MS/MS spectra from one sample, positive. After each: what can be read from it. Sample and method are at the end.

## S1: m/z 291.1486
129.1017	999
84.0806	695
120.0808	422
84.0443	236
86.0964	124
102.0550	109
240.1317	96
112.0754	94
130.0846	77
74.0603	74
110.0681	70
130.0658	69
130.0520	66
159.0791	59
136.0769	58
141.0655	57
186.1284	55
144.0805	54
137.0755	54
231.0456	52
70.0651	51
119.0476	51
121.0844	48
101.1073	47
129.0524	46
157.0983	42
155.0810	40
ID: Small ions: 102.0550 C4H8NO2+, 86.0964 C5H12N+, 84.0806 C5H10N+, 74.0603 C3H8NO+, 70.0651 C4H8N+. Eluted at 41 s.

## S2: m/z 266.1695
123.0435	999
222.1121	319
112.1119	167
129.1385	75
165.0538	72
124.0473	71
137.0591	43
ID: Small ions: 129.1385 C7H17N2+, 112.1119 C7H14N+. Eluted at 88 s.

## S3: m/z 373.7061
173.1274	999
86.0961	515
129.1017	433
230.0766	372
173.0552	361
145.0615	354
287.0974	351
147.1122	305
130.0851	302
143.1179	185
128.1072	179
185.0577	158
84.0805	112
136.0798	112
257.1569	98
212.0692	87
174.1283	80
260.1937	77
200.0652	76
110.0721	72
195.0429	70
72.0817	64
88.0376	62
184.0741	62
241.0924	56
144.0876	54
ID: Small ions: 88.0376 C3H6NO2+, 86.0961 C5H12N+, 84.0805 C5H10N+, 72.0817 C4H10N+. Eluted at 89 s.

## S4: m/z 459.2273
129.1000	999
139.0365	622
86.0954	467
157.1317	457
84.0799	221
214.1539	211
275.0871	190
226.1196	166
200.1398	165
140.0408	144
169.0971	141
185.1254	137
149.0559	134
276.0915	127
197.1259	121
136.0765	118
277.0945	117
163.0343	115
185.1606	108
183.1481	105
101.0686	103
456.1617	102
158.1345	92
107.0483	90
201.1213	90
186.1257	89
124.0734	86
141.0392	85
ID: Small ions: 86.0954 C5H12N+, 84.0799 C5H10N+. Eluted at 148 s.

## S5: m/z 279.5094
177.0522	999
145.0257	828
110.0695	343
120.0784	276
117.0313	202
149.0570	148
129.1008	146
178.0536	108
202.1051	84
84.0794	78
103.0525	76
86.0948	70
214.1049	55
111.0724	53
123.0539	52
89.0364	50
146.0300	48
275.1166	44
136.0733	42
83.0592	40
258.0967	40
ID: Not annotated. Eluted at 153 s.

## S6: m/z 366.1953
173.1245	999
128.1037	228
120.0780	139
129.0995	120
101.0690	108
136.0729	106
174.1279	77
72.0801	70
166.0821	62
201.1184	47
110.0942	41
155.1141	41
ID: Small ions: 101.0690 C4H9N2O+, 72.0801 C4H10N+. Eluted at 165 s.

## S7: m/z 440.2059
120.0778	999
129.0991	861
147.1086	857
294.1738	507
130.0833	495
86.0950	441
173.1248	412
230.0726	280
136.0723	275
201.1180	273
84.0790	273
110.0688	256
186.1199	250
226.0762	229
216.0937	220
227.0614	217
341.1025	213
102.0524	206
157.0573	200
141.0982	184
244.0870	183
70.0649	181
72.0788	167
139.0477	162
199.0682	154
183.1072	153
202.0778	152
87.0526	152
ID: Small ions: 86.0950 C5H12N+, 84.0790 C5H10N+, 72.0788 C4H10N+, 70.0649 C4H8N+. Eluted at 167 s.

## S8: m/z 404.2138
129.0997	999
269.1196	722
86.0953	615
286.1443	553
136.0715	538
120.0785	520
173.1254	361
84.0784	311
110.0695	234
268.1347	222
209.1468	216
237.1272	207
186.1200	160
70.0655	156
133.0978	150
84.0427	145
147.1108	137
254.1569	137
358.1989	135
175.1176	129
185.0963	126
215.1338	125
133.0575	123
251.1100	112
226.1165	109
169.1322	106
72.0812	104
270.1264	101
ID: Small ions: 147.1108 C6H15N2O2+, 86.0953 C5H12N+, 72.0812 C4H10N+, 70.0655 C4H8N+. Eluted at 168 s.

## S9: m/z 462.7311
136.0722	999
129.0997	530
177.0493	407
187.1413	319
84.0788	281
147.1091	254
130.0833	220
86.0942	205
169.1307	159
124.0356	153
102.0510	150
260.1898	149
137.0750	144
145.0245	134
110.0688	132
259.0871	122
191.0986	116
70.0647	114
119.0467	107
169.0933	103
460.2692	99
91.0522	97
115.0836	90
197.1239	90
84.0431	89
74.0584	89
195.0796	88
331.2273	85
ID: Small ions: 84.0788 C5H10N+, 74.0584 C3H8NO+, 70.0647 C4H8N+. Eluted at 169 s.

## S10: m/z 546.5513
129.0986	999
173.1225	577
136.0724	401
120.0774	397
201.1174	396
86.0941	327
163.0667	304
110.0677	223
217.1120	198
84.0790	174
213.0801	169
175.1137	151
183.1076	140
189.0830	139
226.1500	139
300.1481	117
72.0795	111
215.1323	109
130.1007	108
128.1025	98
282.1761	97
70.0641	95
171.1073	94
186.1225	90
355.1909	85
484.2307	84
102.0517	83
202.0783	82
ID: Small ions: 84.0790 C5H10N+, 72.0795 C4H10N+, 70.0641 C4H8N+. Eluted at 182 s.

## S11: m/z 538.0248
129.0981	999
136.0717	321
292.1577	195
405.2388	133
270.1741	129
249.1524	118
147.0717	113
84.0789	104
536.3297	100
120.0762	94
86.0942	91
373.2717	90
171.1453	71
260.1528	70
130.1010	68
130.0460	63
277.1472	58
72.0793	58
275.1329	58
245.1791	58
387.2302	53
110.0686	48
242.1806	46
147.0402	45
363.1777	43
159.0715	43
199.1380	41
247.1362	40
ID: Small ions: 84.0789 C5H10N+, 72.0793 C4H10N+. Eluted at 187 s.

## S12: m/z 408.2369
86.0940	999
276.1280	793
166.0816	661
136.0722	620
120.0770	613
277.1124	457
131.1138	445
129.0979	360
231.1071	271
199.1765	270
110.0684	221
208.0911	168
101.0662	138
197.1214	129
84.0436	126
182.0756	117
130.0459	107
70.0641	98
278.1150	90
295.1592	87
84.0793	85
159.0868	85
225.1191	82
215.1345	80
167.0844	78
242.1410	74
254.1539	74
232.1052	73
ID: Small ions: 84.0793 C5H10N+, 70.0641 C4H8N+. Eluted at 189 s.

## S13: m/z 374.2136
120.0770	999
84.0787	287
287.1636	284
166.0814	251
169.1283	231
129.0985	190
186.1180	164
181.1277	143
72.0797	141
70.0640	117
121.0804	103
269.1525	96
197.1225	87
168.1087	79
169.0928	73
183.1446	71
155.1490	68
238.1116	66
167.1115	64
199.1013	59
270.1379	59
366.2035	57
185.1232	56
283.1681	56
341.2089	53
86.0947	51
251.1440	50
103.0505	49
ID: Small ions: 86.0947 C5H12N+, 84.0787 C5H10N+, 72.0797 C4H10N+, 70.0640 C4H8N+. Eluted at 191 s.

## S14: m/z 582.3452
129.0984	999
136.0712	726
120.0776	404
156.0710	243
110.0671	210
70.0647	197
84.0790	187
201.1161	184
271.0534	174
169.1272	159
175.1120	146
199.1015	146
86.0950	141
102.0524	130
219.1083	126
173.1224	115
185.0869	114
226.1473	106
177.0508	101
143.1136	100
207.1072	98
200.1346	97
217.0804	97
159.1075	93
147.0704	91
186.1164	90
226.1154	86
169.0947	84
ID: Small ions: 86.0950 C5H12N+, 84.0790 C5H10N+, 70.0647 C4H8N+. Eluted at 192 s.

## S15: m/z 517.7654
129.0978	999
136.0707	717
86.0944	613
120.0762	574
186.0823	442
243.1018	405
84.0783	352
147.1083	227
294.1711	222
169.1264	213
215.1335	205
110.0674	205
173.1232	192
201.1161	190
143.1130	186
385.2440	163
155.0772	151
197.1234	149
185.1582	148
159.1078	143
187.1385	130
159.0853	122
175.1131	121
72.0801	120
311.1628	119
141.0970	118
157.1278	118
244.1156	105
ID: Small ions: 86.0944 C5H12N+, 72.0801 C4H10N+. Eluted at 192 s.

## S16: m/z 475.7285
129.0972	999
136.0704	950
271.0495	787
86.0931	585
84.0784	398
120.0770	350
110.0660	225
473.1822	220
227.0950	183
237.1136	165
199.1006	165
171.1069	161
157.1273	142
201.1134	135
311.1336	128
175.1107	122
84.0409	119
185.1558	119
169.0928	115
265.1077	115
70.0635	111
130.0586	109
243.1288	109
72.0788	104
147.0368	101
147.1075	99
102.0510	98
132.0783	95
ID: Small ions: 72.0788 C4H10N+, 70.0635 C4H8N+. Eluted at 200 s.

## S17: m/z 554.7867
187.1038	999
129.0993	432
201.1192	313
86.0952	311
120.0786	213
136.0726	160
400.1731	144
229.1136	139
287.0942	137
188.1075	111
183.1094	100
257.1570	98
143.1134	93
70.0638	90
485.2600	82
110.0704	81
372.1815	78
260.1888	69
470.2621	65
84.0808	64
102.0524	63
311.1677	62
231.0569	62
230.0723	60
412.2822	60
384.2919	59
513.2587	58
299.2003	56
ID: Small ions: 86.0952 C5H12N+, 84.0808 C5H10N+, 70.0638 C4H8N+. Eluted at 208 s.

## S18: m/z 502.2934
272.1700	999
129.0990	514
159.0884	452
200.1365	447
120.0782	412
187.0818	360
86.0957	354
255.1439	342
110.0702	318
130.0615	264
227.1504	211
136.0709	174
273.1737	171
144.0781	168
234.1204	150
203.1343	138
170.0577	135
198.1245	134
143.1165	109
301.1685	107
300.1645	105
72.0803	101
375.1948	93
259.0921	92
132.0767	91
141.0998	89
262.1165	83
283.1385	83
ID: Small ions: 86.0957 C5H12N+, 72.0803 C4H10N+. Eluted at 228 s.

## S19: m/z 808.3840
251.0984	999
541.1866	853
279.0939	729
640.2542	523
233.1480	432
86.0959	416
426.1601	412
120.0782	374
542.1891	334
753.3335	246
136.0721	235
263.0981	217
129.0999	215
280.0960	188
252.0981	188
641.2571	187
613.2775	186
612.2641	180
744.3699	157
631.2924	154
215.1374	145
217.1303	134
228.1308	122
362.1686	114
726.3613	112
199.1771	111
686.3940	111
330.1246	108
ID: Precursor loses CH2O2 + H2O to 744.3699. Small ions: 86.0959 C5H12N+. Eluted at 248 s.

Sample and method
Species: Solanum tuberosum
MS platform: maXis
Preparation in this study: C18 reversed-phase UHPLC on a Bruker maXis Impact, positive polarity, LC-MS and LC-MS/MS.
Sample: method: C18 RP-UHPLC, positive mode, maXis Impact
Data set: Food potato 2018
Tags: Food, potato
